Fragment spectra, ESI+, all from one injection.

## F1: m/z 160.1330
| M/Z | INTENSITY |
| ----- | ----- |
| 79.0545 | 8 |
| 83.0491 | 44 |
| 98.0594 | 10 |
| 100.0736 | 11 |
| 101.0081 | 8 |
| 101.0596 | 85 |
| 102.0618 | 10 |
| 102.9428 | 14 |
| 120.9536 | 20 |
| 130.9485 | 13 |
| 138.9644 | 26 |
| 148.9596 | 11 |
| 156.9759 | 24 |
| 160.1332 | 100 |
Ion formula C8H18NO2+; adduct and structure open. This scan alone may not settle the call. Confidence 0.97. Retention time: 0.2 min.
Candidates for C8H18NO2 [M]+, with the chance of each: (2-hydroxy-4-oxopentyl)-trimethylazanium, CC(=O)CC(O)C[N+](C)(C)C (24%); not listed (76%)
Peak assignments: 160.1332 = C8H18NO2+ precursor; 101.0596 = C5H9O2+ (C3H9N lost); 98.0594 = C5H8NO+ (C3H10O lost); 83.0491 = C5H7O+ (C3H11NO lost); 79.0545 = C6H7+ (C2H11NO2 lost)

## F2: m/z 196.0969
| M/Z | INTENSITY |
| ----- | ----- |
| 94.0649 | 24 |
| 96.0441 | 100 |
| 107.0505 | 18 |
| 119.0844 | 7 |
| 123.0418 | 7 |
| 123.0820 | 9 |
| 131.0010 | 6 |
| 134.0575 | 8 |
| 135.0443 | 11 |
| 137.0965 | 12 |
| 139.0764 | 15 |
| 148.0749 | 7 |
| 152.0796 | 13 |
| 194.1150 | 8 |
Likely formula C10H13NO3 ([M+H]+, ion C10H14NO3+). Confidence 0.83. Retention time: 0.3 min.
Peak assignments: 148.0749 = C9H10NO+ (CH4O2 lost); 139.0764 = C8H11O2+ (C2H3NO lost); 137.0965 = C9H13O+ (CHNO2 lost); 135.0443 = C8H7O2+ (C2H7NO lost); 119.0844 = C9H11+ (CH3NO3 lost); 107.0505 = C7H7O+ (C3H7NO2 lost); 96.0441 = C5H6NO+; 94.0649 = C6H8N+

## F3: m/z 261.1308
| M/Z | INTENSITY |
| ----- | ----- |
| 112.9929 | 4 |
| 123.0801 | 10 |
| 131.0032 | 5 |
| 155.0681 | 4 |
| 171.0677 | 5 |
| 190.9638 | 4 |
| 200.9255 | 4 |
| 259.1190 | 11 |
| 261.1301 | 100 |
Ion formula C10H22NaO6+; adduct and structure open. Another ion of the same compound would help confirm this. Retention time: 1.0 min.

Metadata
Organism or sample type: Homo sapiens
MS platform: maXis
Preparation in this study: Dry fecal swabs extracted with 90% ethanol, resuspended in 50% methanol; internal standards sulfonamides; C18 reverse-phase UHPLC, Bruker maXis Impact HD, positive ESI.
Sample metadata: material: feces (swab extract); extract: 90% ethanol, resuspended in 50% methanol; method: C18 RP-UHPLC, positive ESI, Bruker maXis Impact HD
Study: feeding study
